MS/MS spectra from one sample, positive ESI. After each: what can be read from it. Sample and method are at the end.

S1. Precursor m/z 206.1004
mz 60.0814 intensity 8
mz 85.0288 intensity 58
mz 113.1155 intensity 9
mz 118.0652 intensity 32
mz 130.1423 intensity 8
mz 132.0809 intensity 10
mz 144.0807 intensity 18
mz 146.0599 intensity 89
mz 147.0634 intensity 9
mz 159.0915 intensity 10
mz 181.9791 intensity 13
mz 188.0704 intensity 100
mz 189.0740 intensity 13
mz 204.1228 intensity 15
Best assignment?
Likely Tryptophan, NC(Cc1c[nH]c2ccccc12)C(=O)O (C11H12N2O2, [M+H]+). Class: Indoles and derivatives. What was isolated is the M+1 isotope of that ion. Estimated probability 0.77. RT = 1.1 min

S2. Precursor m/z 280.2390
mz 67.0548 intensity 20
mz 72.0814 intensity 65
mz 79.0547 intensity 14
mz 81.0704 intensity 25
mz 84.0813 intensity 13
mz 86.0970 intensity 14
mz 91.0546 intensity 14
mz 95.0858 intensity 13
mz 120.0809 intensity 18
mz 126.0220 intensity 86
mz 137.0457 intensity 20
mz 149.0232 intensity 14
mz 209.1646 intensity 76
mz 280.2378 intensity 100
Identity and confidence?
Fragments with one fitting formula: 120.0809 C8H10N+, 95.0858 C7H11+, 91.0546 C7H7+, 86.0970 C5H12N+, 84.0813 C5H10N+, 81.0704 C6H9+, 79.0547 C6H7+, 72.0814 C4H10N+, 67.0548 C5H7+. Possible markers: 120.0809 (phenylalanine immonium), 91.0546 (benzyl or tropylium), 86.0970 (leucine or isoleucine immonium). RT = 2.2 min

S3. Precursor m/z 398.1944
mz 56.0502 intensity 7 C3H6N+
mz 60.0815 intensity 16 C3H10N+
mz 70.0657 intensity 71 C4H8N+
mz 72.0813 intensity 25 C4H10N+
mz 84.0448 intensity 16 C4H6NO+
mz 84.0812 intensity 44 C5H10N+
mz 86.0968 intensity 65 C5H12N+
mz 95.0858 intensity 12 C7H11+
mz 104.1073 intensity 100 C5H14NO+
mz 110.0715 intensity 17
mz 124.9998 intensity 23 C2H6O4P+
mz 129.1022 intensity 20
mz 184.0733 intensity 86 C5H15NO4P+
mz 398.1924 intensity 26 C16H33NO8P+ (precursor)
Which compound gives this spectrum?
A weak lead: LPC 8:1;O, C16H32NO8P, [M+H]+. Estimated probability 0.58. RT = 2.1 min

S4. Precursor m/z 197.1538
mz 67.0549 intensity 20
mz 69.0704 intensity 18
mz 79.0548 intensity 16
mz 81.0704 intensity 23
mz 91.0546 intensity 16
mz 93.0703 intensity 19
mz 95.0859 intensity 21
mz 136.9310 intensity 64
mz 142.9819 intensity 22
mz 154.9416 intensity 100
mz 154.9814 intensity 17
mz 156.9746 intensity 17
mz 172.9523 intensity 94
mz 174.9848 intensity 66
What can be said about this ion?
Best ion formula, uncertain: C12H21O2+. Much of the strong signal is not assigned to this ion. RT = 1.8 min

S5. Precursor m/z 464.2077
mz 70.0657 intensity 60 C4H8N+
mz 72.0814 intensity 42 C4H10N+
mz 76.0221 intensity 100 C2H6NS+
mz 83.0496 intensity 31 C5H7O+
mz 84.0448 intensity 60 C4H6NO+
mz 84.0813 intensity 42 C5H10N+
mz 86.0969 intensity 79 C5H12N+
mz 110.0715 intensity 84 C5H8N3+
mz 116.0166 intensity 22 C4H6NOS+
mz 130.0499 intensity 27 C5H8NO3+
mz 139.1116 intensity 76 C9H15O+
mz 162.0217 intensity 53
mz 179.0484 intensity 94 C5H11N2O3S+
mz 308.0906 intensity 78 C10H18N3O6S+
Identity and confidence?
Likely 4-hydroxynonenal glutathione, CCCCCC(O)C(CC=O)SCC(NC(=O)CCC(N)C(=O)O)C(=O)NCC(=O)O or a close isomer (C19H33N3O8S, [M+H]+). Class: Carboxylic acids and derivatives. Estimated probability 0.83. RT = 2.2 min.
Structure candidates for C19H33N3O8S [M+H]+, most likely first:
GSHNA, CCCCCC1OC(O)CC1SCC(NC(=O)CCC(N)C(=O)O)C(=O)NCC(=O)O: 30%
4-hydroxynonenal glutathione, CCCCCC(O)C(CC=O)SCC(NC(=O)CCC(N)C(=O)O)C(=O)NCC(=O)O: 29%
something else: 41%

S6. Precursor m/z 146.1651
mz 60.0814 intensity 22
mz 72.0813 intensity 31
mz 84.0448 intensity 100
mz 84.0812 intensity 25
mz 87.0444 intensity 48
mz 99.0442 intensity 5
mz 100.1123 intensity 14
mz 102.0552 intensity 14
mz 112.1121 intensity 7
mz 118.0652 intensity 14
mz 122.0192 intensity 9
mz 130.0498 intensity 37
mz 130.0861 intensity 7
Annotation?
Composition C7H20N3+; not identified further. Much of the strong signal is not assigned to this ion. RT = 0.9 min

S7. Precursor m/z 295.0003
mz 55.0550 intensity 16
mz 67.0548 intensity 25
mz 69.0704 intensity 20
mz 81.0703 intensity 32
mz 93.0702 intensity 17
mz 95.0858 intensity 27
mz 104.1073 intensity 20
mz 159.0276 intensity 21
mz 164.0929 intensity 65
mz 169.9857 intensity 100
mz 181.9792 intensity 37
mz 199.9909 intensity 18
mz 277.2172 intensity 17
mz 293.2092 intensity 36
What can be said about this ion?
Fragments with one fitting formula: 93.0702 C7H9+, 81.0703 C6H9+, 69.0704 C5H9+, 67.0548 C5H7+, 55.0550 C4H7+. RT = 1.0 min

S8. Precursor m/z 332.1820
mz 70.0657 intensity 100 C4H8N+
mz 72.0814 intensity 39 C4H10N+
mz 81.0340 intensity 20 C5H5O+
mz 84.0448 intensity 42 C4H6NO+
mz 84.0812 intensity 68 C5H10N+
mz 86.0968 intensity 59 C5H12N+
mz 90.0554 intensity 47 C3H8NO2+
mz 110.0714 intensity 23 C5H8N3+
mz 129.1021 intensity 23 C6H13N2O+
mz 132.0766 intensity 74 C4H10N3O2+
mz 146.0599 intensity 17 C9H8NO+
mz 188.0705 intensity 41 C11H10NO2+
mz 315.1359 intensity 31
mz 332.1776 intensity 45
Which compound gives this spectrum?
Best ion formula, uncertain: C14H26N3O6+. This spectrum alone may not be enough to confirm it. Estimated probability 0.59. RT = 2.1 min.
Structure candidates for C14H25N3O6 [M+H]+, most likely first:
Ile-Ala-Glu, CCC(C)C(N)C(=O)NC(C)C(=O)NC(CCC(=O)O)C(=O)O: 15%
Ala-Ile-Glu, CCC(C)C(NC(=O)C(C)N)C(=O)NC(CCC(=O)O)C(=O)O: 7%
something else: 78%

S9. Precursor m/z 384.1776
mz 60.0814 intensity 19 C3H10N+
mz 70.0657 intensity 23 C4H8N+
mz 81.0703 intensity 36 C6H9+
mz 86.0967 intensity 53 C5H12N+
mz 104.1072 intensity 100 C5H14NO+
mz 109.0648 intensity 21 C7H9O+
mz 124.9998 intensity 37 C2H6O4P+
mz 132.0766 intensity 38
mz 136.0615 intensity 20 C4H10NO4+
mz 162.0772 intensity 25 C6H12NO4+
mz 164.9299 intensity 19
mz 184.0731 intensity 98 C5H15NO4P+
mz 252.0723 intensity 89
mz 384.1749 intensity 32 C15H31NO8P+ (precursor)
What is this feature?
A weak lead: LPC 7:1;O, C15H30NO8P, [M+H]+. Estimated probability 0.62. RT = 0.9 min

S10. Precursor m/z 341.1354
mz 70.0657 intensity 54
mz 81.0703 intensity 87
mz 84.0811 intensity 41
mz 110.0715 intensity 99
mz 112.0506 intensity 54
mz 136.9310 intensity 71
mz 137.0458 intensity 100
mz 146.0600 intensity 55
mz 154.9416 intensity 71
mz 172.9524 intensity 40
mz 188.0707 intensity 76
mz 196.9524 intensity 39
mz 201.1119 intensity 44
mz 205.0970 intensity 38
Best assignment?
Formula candidates: C16H17N6O3+ (79% of fragment height). Fragments with one fitting formula: 112.0506 C4H6N3O+, 110.0715 C5H8N3+, 84.0811 C5H10N+, 81.0703 C6H9+, 70.0657 C4H8N+. Possible markers: 110.0715 (histidine immonium), 84.0811 (lysine or pipecolate immonium), 70.0657 (proline immonium). RT = 0.8 min

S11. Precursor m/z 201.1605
mz 55.9351 intensity 35
mz 69.0705 intensity 29 C5H9+
mz 79.0548 intensity 33 C6H7+
mz 81.0704 intensity 27 C6H9+
mz 84.0812 intensity 22 C5H10N+
mz 107.0494 intensity 30 C7H7O+ (loss of C3H14N2O)
mz 112.1123 intensity 48 C7H14N+ (loss of C3H7NO2)
mz 128.9508 intensity 62
mz 129.1386 intensity 33 C7H17N2+ (loss of C3H4O2)
mz 135.9453 intensity 20
mz 156.1382 intensity 37 C9H18NO+ (loss of CH3NO)
mz 158.9610 intensity 23
mz 183.1491 intensity 20 C10H19N2O+ (loss of H2O)
mz 201.1597 intensity 100 C10H21N2O2+ (precursor)
Which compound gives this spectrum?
Best ion formula, uncertain: C10H21N2O2+. This spectrum alone may not be enough to confirm it. Estimated probability 0.70. RT = 2.2 min

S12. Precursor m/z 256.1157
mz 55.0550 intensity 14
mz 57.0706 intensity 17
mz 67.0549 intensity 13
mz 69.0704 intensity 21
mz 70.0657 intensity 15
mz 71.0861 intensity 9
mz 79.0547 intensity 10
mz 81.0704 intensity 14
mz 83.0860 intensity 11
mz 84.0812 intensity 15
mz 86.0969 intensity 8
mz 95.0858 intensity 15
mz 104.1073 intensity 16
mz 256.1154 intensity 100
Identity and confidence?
Fragments with one fitting formula: 104.1073 C5H14NO+, 95.0858 C7H11+, 86.0969 C5H12N+, 84.0812 C5H10N+, 83.0860 C6H11+, 81.0704 C6H9+, 79.0547 C6H7+, 71.0861 C5H11+, 70.0657 C4H8N+, 69.0704 C5H9+, 67.0549 C5H7+, 57.0706 C4H9+, 55.0550 C4H7+. Possible markers: 104.1073 (choline), 86.0969 (leucine or isoleucine immonium), 84.0812 (lysine or pipecolate immonium). RT = 2.0 min

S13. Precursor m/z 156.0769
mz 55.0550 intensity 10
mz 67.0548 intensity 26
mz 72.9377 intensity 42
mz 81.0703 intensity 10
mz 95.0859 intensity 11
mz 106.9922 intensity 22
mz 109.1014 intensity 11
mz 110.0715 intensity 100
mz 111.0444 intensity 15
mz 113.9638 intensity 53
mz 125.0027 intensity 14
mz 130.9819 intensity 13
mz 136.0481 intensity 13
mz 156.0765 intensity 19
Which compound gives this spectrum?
C6H9N3O2, seen as [M+H]+; assigned to histidine, NC(Cc1c[nH]cn1)C(=O)O. RT = 1.8 min

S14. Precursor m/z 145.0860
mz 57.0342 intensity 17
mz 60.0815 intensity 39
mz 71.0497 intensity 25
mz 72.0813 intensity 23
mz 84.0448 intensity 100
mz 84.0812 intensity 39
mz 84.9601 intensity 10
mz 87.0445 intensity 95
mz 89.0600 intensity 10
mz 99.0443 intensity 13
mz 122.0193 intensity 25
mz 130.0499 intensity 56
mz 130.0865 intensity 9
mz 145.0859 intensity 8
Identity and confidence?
Neutral losses: C2H6O to 99.0443. Fragments with one fitting formula: 99.0443 C5H7O2+, 89.0600 C4H9O2+, 87.0445 C4H7O2+, 84.0812 C5H10N+, 84.0448 C4H6NO+, 72.0813 C4H10N+, 71.0497 C4H7O+, 57.0342 C3H5O+. Possible markers: 84.0812 (lysine or pipecolate immonium), 84.0448 (glutamate or glutamine fragment). RT = 1.6 min

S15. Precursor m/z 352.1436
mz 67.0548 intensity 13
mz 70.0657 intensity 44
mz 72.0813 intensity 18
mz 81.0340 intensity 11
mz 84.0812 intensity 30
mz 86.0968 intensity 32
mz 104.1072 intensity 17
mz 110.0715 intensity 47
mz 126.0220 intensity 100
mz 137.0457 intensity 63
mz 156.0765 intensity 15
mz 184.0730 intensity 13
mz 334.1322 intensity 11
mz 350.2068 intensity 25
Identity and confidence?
Formula candidates: C15H22N5O3S+ (91% of fragment height). Fragments with one fitting formula: 156.0765 C6H10N3O2+, 110.0715 C5H8N3+, 104.1072 C5H14NO+, 86.0968 C5H12N+, 84.0812 C5H10N+, 81.0340 C5H5O+, 72.0813 C4H10N+, 70.0657 C4H8N+, 67.0548 C5H7+. Possible markers: 110.0715 (histidine immonium), 104.1072 (choline), 84.0812 (lysine or pipecolate immonium). RT = 2.2 min

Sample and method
Organism: Mus musculus
Instrument: Q Exactive
Study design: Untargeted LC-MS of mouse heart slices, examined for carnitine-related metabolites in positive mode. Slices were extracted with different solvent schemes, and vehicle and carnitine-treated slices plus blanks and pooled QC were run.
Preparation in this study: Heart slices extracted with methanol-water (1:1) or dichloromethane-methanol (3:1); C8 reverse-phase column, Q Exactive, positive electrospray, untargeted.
Sample: extract: methanol-water (1:1); material: heart slices; method: C8 column, positive mode, Q Exactive; treatment: carnitine; latitude and longitude as deposited: 35.19 N, 97.44 W
Dataset: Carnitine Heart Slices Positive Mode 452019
